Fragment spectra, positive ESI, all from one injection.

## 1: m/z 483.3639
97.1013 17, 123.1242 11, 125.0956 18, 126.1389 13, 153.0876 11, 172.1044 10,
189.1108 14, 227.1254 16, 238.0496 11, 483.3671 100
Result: Ion formula probably C28H51O6+. Possibly formed in the source. Observed at 466 s.

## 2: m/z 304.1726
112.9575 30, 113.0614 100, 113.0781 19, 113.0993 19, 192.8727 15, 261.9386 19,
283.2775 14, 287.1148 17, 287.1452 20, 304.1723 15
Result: Ion formula probably C14H26NO6+. This scan alone may not settle the call. Observed at 465 s.

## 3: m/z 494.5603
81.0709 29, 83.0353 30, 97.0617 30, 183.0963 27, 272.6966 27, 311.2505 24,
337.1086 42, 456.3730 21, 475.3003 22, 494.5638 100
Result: Ion formula probably C34H72N+. This scan alone may not settle the call. Much of the strong signal is not assigned to this ion. Observed at 469 s.

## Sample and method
Mass spectrometer: maXis
Study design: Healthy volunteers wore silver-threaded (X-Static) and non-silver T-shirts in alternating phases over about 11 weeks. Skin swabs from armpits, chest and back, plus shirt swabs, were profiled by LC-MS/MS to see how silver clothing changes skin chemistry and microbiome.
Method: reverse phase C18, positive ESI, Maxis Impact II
Run type: blank
Study: Lululemon clothes study
Keywords: clothes, beauty
Repository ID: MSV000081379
